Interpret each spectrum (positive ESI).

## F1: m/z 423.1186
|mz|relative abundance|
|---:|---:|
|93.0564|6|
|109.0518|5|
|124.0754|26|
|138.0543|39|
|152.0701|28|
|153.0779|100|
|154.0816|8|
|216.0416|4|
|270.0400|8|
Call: Low-mass fragments fit 152.0701 C8H10NO2+, 124.0754 C7H10NO+. No formula scored well. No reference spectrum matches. RT 4.7 min.

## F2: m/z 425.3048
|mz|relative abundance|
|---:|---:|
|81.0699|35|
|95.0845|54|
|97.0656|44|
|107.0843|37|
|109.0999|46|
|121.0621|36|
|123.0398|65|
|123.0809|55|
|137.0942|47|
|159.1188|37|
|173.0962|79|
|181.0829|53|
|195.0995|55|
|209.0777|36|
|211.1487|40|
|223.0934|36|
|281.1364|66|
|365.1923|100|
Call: Best ion formula, uncertain: C28H41O3+. RT 5.7 min.

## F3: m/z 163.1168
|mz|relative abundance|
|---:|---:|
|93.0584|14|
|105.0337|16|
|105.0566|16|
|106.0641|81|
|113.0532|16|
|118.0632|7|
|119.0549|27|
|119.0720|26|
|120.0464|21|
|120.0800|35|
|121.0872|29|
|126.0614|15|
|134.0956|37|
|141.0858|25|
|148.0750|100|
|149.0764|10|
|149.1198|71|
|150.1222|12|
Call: No formula scored well. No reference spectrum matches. RT 5.2 min.

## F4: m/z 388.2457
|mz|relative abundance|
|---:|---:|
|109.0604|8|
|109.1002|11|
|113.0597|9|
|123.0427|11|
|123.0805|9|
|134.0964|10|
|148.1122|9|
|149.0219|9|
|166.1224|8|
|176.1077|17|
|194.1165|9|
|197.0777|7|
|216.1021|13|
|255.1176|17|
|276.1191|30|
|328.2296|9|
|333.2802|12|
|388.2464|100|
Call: Ion formula C21H35NNaO4+; adduct and structure open. Another ion of the same compound would help confirm this. RT 5.8 min.

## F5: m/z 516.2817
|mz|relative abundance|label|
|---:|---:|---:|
|70.0659|5||
|84.0808|30|C5H10N+|
|120.0802|11|C8H10N+|
|123.0423|4||
|123.0791|5||
|155.1179|23|C8H15N2O+|
|183.1135|12||
|197.0779|4||
|223.1081|16||
|231.1487|67|C14H19N2O+|
|232.1512|9||
|237.1090|5||
|255.1222|5||
|259.1441|26|C15H19N2O2+|
|260.1482|7||
|286.2200|5||
|334.1768|100||
|335.1802|20||
Call: Ion C26H38N5O6+, likely [M+H]+ of C26H37N5O6; structure open. (p = 0.90). RT 5.3 min.

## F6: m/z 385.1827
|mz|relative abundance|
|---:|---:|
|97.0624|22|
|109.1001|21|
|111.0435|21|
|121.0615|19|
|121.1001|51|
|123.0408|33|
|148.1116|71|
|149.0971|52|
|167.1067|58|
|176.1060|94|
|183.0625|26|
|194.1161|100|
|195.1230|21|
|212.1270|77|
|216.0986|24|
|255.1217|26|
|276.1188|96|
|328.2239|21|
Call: Low-mass fragments fit 167.1067 C10H15O2+, 148.1116 C10H14N+, 121.1001 C9H13+, 109.1001 C8H13+. No formula scored well. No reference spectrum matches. RT 5.7 min.

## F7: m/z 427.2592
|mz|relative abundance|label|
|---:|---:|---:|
|93.0687|42|C7H9+|
|107.0484|80|C7H7O+|
|107.0852|100|C8H11+|
|123.0798|42||
|131.0843|86|C10H11+|
|135.1163|83|C10H15+|
|145.0636|54|C10H9O+|
|145.1008|78|C11H13+|
|148.0384|45|C8H6NO2+|
|159.0795|69|C11H11O+|
|166.0497|61|C8H8NO3+|
|173.0956|95|C12H13O+|
|183.0755|50|C8H11N2O3+|
|184.0591|37|C8H10NO4+|
|187.1479|87|C14H19+|
|207.0763|59|C10H11N2O3+|
|225.0861|53|C10H13N2O4+|
|229.1588|77|C16H21O+ (C9H14N2O3 lost)|
Call: Ion C25H35N2O4+, likely [M+H]+ of C25H34N2O4; structure open. (p = 0.73). RT 5.4 min.

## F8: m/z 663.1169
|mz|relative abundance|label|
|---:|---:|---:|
|151.0382|9|C8H7O3+|
|285.0390|8|C15H9O6+|
|317.0660|100|C16H13O7+|
|318.0696|18||
|449.0332|9||
|475.0483|6||
|507.0392|5|C21H15O15+ (C6H13NaO3 lost)|
|517.0225|5|C20H14NaO15+ (C7H14O3 lost)|
|539.0430|11|C25H15O14+ (C2H13NaO4 lost)|
|567.0393|10||
|571.0712|7|C26H19O15+ (CH9NaO3 lost)|
|599.0635|17||
|600.0693|5||
Call: Best ion formula, uncertain: C27H28NaO18+. This scan alone may not settle the call. (p = 0.81). RT 5.1 min.

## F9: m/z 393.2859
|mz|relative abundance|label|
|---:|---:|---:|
|149.0227|5|C8H5O3+|
|209.1281|6|C11H17N2O2+ (C10H20N2O lost)|
|292.2014|9|C16H26N3O2+ (C5H11NO lost)|
|293.1865|7||
|302.1852|12|C19H26O3+•|
|376.2596|100|C21H34N3O3+ (NH3 lost)|
|377.2619|23||
Call: [M+NH4]+ of C21H33N3O3; best candidate, uncertain: CC(C)(C)C(=O)Nc1cc(NC(=O)C(C)(C)C)cc(NC(=O)C(C)(C)C)c1. (p = 0.67). RT 4.4 min.
Chance of each structure for C21H33N3O3 [M+NH4]+: CC(C)(C)C(=O)Nc1cc(NC(=O)C(C)(C)C)cc(NC(=O)C(C)(C)C)c1, p=67%; N-[3,5-bis(2-methylbutanoylamino)phenyl]-2-methylbutanamide, CCC(C)C(=O)Nc1cc(NC(=O)C(C)CC)cc(NC(=O)C(C)CC)c1, p=5%; other, p=28%

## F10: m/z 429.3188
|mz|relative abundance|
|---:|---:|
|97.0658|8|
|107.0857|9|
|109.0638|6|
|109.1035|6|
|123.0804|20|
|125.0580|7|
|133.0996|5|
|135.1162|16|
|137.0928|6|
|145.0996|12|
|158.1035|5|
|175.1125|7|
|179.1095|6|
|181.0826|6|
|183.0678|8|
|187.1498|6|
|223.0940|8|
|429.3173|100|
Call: Low-mass fragments fit 135.1162 C10H15+, 107.0857 C8H11+. No formula scored well. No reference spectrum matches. RT 5.6 min.

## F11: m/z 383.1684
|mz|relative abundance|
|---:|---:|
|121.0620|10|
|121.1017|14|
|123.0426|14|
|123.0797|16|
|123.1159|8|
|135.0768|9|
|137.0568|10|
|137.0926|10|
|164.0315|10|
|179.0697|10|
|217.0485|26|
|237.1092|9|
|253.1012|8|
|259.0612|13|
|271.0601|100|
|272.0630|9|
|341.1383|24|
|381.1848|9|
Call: Low-mass fragments fit 123.1159 C9H15+. No formula scored well. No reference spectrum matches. RT 4.6 min.

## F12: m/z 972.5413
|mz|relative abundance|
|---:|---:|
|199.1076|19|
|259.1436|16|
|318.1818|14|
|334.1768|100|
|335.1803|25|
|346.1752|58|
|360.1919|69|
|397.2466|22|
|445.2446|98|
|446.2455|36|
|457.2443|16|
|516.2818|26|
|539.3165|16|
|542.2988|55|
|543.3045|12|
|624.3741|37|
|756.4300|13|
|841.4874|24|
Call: No formula scored well. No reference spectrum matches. RT 5.3 min.

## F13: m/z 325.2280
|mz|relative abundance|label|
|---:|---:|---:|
|148.0751|5|C9H10NO+ (C12H19N lost)|
|176.1061|33|C11H14NO+ (C10H15N lost)|
|281.1649|100|C18H21N2O+ (C3H8 lost)|
|282.1690|20||
|296.1893|14||
|325.2280|14|C21H29N2O+ (precursor)|
Call: Best ion formula, uncertain: C21H29N2O+. This scan alone may not settle the call. (p = 0.72). RT 5.2 min.

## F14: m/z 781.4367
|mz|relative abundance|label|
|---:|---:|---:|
|85.0282|12|C4H5O2+|
|109.0274|11|C6H5O2+|
|123.0809|12||
|129.0526|18||
|147.0635|17||
|187.0598|23|C8H11O5+|
|205.0718|34||
|237.0761|12||
|253.1939|100|C19H25+|
|254.2007|17|C19H26+•|
|255.0857|11|C12H15O6+|
|271.2069|11||
|318.2994|30||
|395.2888|13||
|705.3895|12||
|763.4268|30|C41H63O13+ (H2O lost)|
|764.4399|15||
|781.4326|19|C41H65O14+ (precursor)|
Call: Ion C41H65O14+, likely [M+H]+ of C41H64O14; structure open. This scan alone may not settle the call. (p = 0.87). RT 4.5 min.

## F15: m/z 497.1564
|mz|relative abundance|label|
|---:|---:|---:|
|123.0420|17||
|123.1147|11||
|124.0747|21|C7H10NO+|
|137.0555|11|C3H9N2O4+|
|138.0545|17|C7H8NO2+|
|152.0703|71|C8H10NO2+|
|153.0773|53|C8H11NO2+•|
|154.0853|11|C8H12NO2+|
|181.0839|12||
|195.1006|12|C11H15O3+|
|209.0434|86|C10H9O5+|
|210.0501|10||
|236.1490|100||
|267.1208|10|C14H19O5+|
|315.0977|96|C16H15N2O5+ (C9H10O4 lost)|
|316.1019|21||
|473.2961|10||
|480.3676|19||
Call: Best ion formula, uncertain: C25H25N2O9+. Likely class: Benzene and substituted derivatives. (p = 0.74). RT 5.1 min.

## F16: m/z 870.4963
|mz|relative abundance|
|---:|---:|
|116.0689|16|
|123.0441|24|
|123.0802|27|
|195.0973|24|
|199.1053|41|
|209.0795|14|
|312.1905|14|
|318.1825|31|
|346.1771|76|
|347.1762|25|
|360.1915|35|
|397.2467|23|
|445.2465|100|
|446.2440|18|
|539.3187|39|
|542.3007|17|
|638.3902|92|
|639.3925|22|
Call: No formula scored well. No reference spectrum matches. RT 4.8 min.

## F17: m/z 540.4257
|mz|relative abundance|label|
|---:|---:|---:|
|95.0485|8|C6H7O+|
|95.0852|9|C7H11+|
|113.0590|8|C6H9O2+|
|123.0410|16||
|123.1171|27|C9H15+|
|179.1032|7||
|193.0851|11|C11H13O3+|
|209.0782|8||
|283.2625|36|C18H35O2+|
|284.2673|7||
|295.1181|9||
|295.1470|8||
|297.1311|11|C15H21O6+|
|309.1628|9||
|340.3211|100|C21H42NO2+|
|341.3251|20||
|538.3249|9||
|540.4244|24|C31H58NO6+ (precursor)|
Call: Best ion formula, uncertain: C31H58NO6+. (p = 0.81). RT 5.4 min.

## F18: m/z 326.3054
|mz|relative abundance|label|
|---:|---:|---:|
|62.0609|20||
|67.0541|11|C5H7+|
|69.0693|11|C5H9+|
|79.0545|14|C6H7+|
|81.0704|17|C6H9+|
|83.0852|28|C6H11+|
|93.0695|22|C7H9+|
|95.0850|35|C7H11+|
|97.0654|12|C6H9O+|
|97.1012|19|C7H13+|
|107.0857|29|C8H11+|
|109.0997|28||
|121.1009|34|C9H13+|
|135.1154|35|C10H15+ (C10H25NO2 lost)|
|149.1337|13||
|308.2947|100|C20H38NO+ (H2O lost)|
|309.2813|61||
|326.3058|16|C20H40NO2+ (precursor)|
Call: Tentatively the lipid NAE 18:1 (C20H39NO2, [M+H]+). (p = 0.51). RT 5.8 min.

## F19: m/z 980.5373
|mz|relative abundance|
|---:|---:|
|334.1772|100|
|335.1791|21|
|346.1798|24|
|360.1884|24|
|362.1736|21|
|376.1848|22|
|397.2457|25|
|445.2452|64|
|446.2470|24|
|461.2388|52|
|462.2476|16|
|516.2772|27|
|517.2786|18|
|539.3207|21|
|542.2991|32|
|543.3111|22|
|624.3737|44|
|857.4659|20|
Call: No formula scored well. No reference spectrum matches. RT 5.1 min.

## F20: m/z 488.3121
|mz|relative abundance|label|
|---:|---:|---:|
|86.0959|13|C5H12N+|
|97.0649|17|C6H9O+|
|113.0570|10||
|120.0804|100|C8H10N+|
|121.0841|10||
|121.1016|11|C9H13+|
|123.0781|12||
|139.1121|20|C9H15O+|
|146.0970|11||
|156.1367|11||
|157.1336|9|C8H17N2O+|
|169.0840|9||
|258.1856|61|C17H24NO+|
|259.1852|22||
|276.1974|19||
|286.1787|9|C18H24NO2+|
|304.1956|20||
|305.1894|16||
Call: [M+H]+ of C27H41N3O5; a weak lead is Beauveriolide III, CCCCC(C)C1CC(O)=NC(Cc2ccccc2)C(O)=NC(C)C(O)=NC(C(C)CC)C(=O)O1 or something close to it. (p = 0.51). RT 4.9 min.
Chance of each structure for C27H41N3O5 [M+H]+: Beauveriolide III, CCCCC(C)C1CC(O)=NC(Cc2ccccc2)C(O)=NC(C)C(O)=NC(C(C)CC)C(=O)O1, p=23%; Beauverolide I, CCCCC(C)C1CC(=O)NC(Cc2ccccc2)C(=O)NC(C)C(=O)NC(CC(C)C)C(=O)O1, p=13%; other, p=64%

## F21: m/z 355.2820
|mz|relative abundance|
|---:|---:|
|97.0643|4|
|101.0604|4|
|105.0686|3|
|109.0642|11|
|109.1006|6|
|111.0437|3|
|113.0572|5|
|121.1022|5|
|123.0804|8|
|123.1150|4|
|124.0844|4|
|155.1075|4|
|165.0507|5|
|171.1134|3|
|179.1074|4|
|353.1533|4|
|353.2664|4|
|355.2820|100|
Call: Best ion formula, uncertain: C21H39O4+. This scan alone may not settle the call. RT 5.6 min.

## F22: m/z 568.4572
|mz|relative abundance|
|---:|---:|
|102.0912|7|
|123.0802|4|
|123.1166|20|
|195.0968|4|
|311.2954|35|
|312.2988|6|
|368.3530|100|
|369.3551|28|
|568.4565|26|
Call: Best ion formula, uncertain: C33H62NO6+. This scan alone may not settle the call. RT 5.7 min.

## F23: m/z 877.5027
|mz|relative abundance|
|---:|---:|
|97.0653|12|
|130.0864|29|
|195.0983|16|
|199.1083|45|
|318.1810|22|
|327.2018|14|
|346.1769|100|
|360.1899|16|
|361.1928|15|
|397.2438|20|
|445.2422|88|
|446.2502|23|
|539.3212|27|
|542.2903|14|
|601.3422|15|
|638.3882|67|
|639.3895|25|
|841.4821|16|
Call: Losses from the precursor: 2 H2O to 841.4821. Low-mass fragments fit 130.0864 C6H12NO2+. No formula scored well. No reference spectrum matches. RT 5.0 min.

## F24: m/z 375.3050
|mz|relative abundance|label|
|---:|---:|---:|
|97.0644|13||
|109.0988|9||
|123.0809|13||
|135.1175|9||
|157.0991|31||
|195.1158|20|C15H15+ (C13H24 lost)|
|207.1164|11|C16H15+ (C12H24 lost)|
|209.1331|22||
|210.1365|15||
|222.1409|12||
|223.1475|28|C17H19+ (C11H20 lost)|
|234.1393|9|C18H18+•|
|235.1481|41|C18H19+ (C10H20 lost)|
|236.1523|15||
|249.1624|71|C19H21+ (C9H18 lost)|
|250.1717|84|C19H22+•|
|251.1772|36||
|375.3052|100|C28H39+ (precursor)|
Call: Best ion formula, uncertain: C28H39+. Another ion of the same compound would help confirm this. (p = 0.62). RT 5.4 min.

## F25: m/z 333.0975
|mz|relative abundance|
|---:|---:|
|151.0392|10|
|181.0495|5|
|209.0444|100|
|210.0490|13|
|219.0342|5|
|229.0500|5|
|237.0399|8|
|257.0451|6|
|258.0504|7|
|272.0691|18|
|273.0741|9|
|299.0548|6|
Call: No formula scored well. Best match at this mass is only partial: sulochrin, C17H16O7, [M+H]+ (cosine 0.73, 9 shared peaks). RT 4.7 min.

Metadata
Organism or sample type: Pseudogymnoascus pannorum
MS platform: impact HD
Preparation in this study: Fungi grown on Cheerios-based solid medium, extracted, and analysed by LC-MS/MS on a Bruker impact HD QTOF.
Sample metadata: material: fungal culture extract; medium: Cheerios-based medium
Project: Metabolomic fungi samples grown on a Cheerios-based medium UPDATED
